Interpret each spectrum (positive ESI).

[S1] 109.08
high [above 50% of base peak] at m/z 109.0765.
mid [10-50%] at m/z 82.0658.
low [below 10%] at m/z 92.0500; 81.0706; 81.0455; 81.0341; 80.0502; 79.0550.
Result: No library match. Formula: undetermined. Observed at 597 s.

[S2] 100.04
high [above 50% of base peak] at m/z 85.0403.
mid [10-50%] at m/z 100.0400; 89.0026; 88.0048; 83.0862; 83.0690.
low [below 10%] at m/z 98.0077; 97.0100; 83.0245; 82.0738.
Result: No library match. Formula: undetermined. Observed at 597 s.

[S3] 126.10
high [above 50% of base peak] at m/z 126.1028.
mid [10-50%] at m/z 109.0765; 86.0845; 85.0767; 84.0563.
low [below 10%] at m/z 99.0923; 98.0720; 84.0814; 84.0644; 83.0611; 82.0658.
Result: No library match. Formula: undetermined. Observed at 599 s.

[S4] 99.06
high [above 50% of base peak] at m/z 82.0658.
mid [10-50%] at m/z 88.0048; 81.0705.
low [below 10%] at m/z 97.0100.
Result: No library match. Formula: undetermined. Observed at 597 s.

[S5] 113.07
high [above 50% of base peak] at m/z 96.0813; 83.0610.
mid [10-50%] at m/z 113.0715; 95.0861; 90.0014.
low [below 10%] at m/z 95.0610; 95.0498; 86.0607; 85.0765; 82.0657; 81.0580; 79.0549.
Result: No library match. Formula: undetermined. Fragments with one fitting formula: 95.0610 C5H7N2+, 83.0610 C4H7N2+, 82.0657 C5H8N+. Observed at 597 s.

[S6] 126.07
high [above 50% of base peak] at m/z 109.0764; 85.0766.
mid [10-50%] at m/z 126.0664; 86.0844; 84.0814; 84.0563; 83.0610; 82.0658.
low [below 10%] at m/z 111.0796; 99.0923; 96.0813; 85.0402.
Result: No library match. Formula: undetermined. Observed at 598 s.

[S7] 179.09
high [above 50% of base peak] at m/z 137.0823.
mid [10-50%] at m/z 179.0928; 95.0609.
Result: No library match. Formula: undetermined. Fragments with one fitting formula: 95.0609 C5H7N2+. Observed at 600 s.

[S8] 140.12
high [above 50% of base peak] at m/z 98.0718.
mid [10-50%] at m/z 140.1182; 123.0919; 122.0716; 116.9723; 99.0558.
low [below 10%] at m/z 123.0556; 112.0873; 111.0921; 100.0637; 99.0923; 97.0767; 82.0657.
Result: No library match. Formula: undetermined. Fragments with one fitting formula: 123.0919 C7H11N2+, 111.0921 C6H11N2+, 99.0923 C5H11N2+, 97.0767 C5H9N2+, 82.0657 C5H8N+. Observed at 599 s.

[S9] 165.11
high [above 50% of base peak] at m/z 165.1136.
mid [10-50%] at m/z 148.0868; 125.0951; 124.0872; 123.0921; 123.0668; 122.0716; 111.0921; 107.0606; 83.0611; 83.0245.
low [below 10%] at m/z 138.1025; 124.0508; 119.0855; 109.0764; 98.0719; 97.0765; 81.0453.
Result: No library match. Formula: undetermined. Fragments with one fitting formula: 111.0921 C6H11N2+, 97.0765 C5H9N2+, 83.0611 C4H7N2+. Observed at 597 s.

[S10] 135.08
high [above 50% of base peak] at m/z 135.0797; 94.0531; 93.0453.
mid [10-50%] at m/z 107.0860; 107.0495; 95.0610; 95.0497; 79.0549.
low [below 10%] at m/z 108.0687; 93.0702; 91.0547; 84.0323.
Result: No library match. Formula: undetermined. Fragments with one fitting formula: 107.0860 C8H11+, 95.0610 C5H7N2+, 93.0702 C7H9+, 91.0547 C7H7+, 79.0549 C6H7+. Observed at 599 s.

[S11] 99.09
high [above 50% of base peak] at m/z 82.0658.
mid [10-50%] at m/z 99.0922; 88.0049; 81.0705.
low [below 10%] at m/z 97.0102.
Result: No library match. Formula: undetermined. Observed at 598 s.

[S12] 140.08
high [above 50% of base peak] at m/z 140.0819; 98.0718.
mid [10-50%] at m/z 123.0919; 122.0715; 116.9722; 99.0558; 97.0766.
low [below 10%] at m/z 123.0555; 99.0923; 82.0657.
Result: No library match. Formula: undetermined. Observed at 600 s.

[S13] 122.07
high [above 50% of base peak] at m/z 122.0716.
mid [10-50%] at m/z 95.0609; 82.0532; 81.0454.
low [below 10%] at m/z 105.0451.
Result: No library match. Formula: undetermined. Fragments with one fitting formula: 95.0609 C5H7N2+, 81.0454 C4H5N2+. Observed at 600 s.

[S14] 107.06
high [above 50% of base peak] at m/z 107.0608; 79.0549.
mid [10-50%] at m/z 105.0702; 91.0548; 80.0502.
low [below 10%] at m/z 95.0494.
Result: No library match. Formula: undetermined. Fragments with one fitting formula: 80.0502 C5H6N+, 79.0549 C6H7+. Observed at 597 s.

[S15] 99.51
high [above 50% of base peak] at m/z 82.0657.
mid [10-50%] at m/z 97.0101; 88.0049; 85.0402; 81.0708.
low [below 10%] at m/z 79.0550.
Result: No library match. Formula: undetermined. Observed at 599 s.

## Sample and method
Mass spectrometer: Q Exactive
Preparation in this study: 137 standards mixed equimolar at 10 uM, serial 1:10 dilutions to 100 pM; analysed on a Q Exactive, injected in triplicate on different days.
Run type: standard
Material: mixture of 137 standard compounds
Dose: 10 nM
Method: Q Exactive
Title: 137 Standarts QE No Background
